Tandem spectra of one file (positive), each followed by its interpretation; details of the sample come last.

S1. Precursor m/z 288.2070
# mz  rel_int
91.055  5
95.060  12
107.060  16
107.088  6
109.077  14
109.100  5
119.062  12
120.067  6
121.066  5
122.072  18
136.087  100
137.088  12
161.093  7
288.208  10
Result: Small ions: 136.087 C7H10N3+, 107.060 C6H7N2+, 95.060 C5H7N2+, 91.055 C7H7+. Ranked ion formulas (unconfirmed): C17H26N3O+ (46% of fragment height). It comes off at 3.9 min.

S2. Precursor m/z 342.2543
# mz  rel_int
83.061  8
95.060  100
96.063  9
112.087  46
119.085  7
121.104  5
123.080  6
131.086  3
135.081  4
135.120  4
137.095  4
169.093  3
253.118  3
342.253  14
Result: Ranked ion formulas (unconfirmed): C21H32N3O+ (65% of fragment height). Top candidate: [M+H]+ of C21H31N3O. Assuming C21H32N3O+: peaks explained: 135.081 C9H11O+, 112.087 C5H10N3+, 95.060 C5H7N2+, 83.061 C4H7N2+. It comes off at 5.6 min.

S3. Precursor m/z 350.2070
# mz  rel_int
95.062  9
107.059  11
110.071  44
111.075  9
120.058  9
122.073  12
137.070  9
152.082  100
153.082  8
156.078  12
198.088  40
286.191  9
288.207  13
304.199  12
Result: Likely formula C18H27N3O4 ([M+H]+, ion C18H28N3O4+). (p = 0.76). It comes off at 3.8 min.
Peaks:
- 110.071: C5H8N3+
- 122.073: C8H10O+•
- 152.082: C7H10N3O+
- 156.078: C6H10N3O2+
- 198.088: C8H12N3O3+
- 286.191: C17H24N3O+ (CH2O2 + H2O lost)
- 288.207: C17H26N3O+ (CH2O3 lost)

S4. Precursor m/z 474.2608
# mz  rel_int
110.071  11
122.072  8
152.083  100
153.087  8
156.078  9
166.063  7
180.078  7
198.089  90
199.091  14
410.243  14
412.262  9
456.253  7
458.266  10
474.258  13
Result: Best ion formula, uncertain: C25H36N3O6+. (p = 0.52). It comes off at 4.5 min.
Peaks:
- 110.071: C5H8N3+
- 122.072: C6H8N3+
- 152.083: C7H10N3O+
- 410.243: C24H32N3O3+ (CH2O2 + H2O lost)
- 474.258: C25H36N3O6+ (precursor)

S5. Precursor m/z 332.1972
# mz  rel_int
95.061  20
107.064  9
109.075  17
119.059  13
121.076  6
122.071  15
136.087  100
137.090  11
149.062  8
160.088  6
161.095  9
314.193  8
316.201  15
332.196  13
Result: Best ion formula, uncertain: C18H26N3O3+. (p = 0.61). It comes off at 3.2 min.
Peaks:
- 95.061: C5H7N2+
- 121.076: C7H9N2+
- 122.071: C6H8N3+
- 136.087: C7H10N3+
- 332.196: C18H26N3O3+ (precursor)

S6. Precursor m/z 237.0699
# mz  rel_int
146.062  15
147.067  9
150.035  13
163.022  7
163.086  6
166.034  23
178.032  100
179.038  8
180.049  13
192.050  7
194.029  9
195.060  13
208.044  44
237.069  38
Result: Best ion formula, uncertain: C11H13N2O2S+. The call may need more than this one scan. (p = 0.76). It comes off at 2.1 min.
Peaks:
- 163.022: C9H7OS+ (C2H6N2O lost)
- 163.086: C9H11N2O+ (C2H2OS lost)
- 178.032: C9H8NOS+ (C2H5NO lost)
- 208.044: C10H10NO2S+ (CH3N lost)
- 237.069: C11H13N2O2S+ (precursor)

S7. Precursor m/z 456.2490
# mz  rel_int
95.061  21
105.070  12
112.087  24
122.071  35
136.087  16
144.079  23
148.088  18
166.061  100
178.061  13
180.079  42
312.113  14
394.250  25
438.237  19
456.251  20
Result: Losses from the precursor: H2O to 438.237. Small ions: 122.071 C6H8N3+, 112.087 C5H10N3+, 105.070 C8H9+, 95.061 C5H7N2+. It comes off at 5.1 min.

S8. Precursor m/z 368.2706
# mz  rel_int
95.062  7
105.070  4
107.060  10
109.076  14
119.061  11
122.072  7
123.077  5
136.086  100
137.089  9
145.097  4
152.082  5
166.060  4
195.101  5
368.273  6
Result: Small ions: 152.082 C7H10N3O+, 136.086 C7H10N3+, 119.061 C7H7N2+, 109.076 C6H9N2+, 107.060 C6H7N2+. Ranked ion formulas (unconfirmed): C23H34N3O+ (54% of fragment height). It comes off at 5.3 min.

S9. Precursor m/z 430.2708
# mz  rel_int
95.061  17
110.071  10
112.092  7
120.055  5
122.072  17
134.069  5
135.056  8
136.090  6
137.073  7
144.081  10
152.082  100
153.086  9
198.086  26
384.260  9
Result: Best ion formula, uncertain: C24H36N3O4+. (p = 0.85). It comes off at 5.2 min.
Peaks:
- 95.061: C5H7N2+
- 110.071: C5H8N3+
- 120.055: C6H6N3+
- 122.072: C6H8N3+
- 135.056: C7H7N2O+
- 144.081: C10H10N+
- 152.082: C7H10N3O+

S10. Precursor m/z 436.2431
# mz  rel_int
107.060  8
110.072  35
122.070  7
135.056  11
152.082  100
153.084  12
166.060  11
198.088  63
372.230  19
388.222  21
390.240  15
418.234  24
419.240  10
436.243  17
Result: Best ion formula, uncertain: C22H34N3O6+. (p = 0.77). It comes off at 3.9 min.
Peaks:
- 107.060: C6H7N2+
- 110.072: C5H8N3+
- 135.056: C7H7N2O+
- 152.082: C7H10N3O+
- 198.088: C8H12N3O3+
- 372.230: C21H30N3O3+ (CH2O2 + H2O lost)
- 388.222: C21H30N3O4+ (CH4O2 lost)
- 390.240: C21H32N3O4+ (CH2O2 lost)
- 418.234: C22H32N3O5+ (H2O lost)
- 419.240: C22H33N3O5+•
- 436.243: C22H34N3O6+ (precursor)

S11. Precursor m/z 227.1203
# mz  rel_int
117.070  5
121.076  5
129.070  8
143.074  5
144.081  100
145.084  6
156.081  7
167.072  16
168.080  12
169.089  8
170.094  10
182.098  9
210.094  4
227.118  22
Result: Unassigned. It comes off at 4.8 min.

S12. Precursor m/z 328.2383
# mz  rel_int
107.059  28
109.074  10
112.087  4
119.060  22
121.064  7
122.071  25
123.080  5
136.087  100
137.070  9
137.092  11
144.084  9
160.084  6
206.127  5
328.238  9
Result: Small ions: 136.087 C7H10N3+, 122.071 C6H8N3+, 119.060 C7H7N2+. Ranked ion formulas (unconfirmed): C20H30N3O+ (50% of fragment height). It comes off at 4.7 min.

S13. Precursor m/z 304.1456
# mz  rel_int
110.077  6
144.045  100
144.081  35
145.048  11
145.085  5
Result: Best ion formula, uncertain: C19H18N3O+. Likely class: Indoles and derivatives. (p = 0.53). It comes off at 5.5 min.
Chance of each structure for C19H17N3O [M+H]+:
- 33% O=C(NCCc1c[nH]c2ccccc12)c1ccc2cc[nH]c2c1
- 7% N-[2-(1H-indol-3-yl)ethyl]-1H-indole-3-carboxamide, O=C(NCCc1c[nH]c2ccccc12)c1c[nH]c2ccccc12
- 5% O=C(NCCc1c[nH]c2ccccc12)c1ccc2[nH]ccc2c1
- 55% something else
Peaks:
- 144.045: C9H6NO+
- 144.081: C10H10N+

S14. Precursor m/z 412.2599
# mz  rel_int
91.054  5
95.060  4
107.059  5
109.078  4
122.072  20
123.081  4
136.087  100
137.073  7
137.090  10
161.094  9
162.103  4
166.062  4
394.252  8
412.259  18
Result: Likely formula C24H33N3O3 ([M+H]+, ion C24H34N3O3+). (p = 0.77). It comes off at 4.6 min.
Peaks:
- 91.054: C7H7+
- 95.060: C5H7N2+
- 122.072: C6H8N3+
- 136.087: C7H10N3+
- 166.062: C7H8N3O2+
- 412.259: C24H34N3O3+ (precursor)

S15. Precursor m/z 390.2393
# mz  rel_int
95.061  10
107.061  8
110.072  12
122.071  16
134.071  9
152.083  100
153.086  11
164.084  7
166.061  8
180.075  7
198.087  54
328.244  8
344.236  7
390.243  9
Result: Small ions: 134.071 C7H8N3+, 122.071 C6H8N3+, 107.061 C6H7N2+. It comes off at 4.6 min.

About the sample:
MS platform: maXis
Material: synthetic N-acyl amide mixture from C22:6 fatty acid
Method: LC-MS/MS positive mode, maXis Q-ToF
Run type: standard
Project: Synthetic mixtures of acyl amides
Keywords: acyl amides, lipid
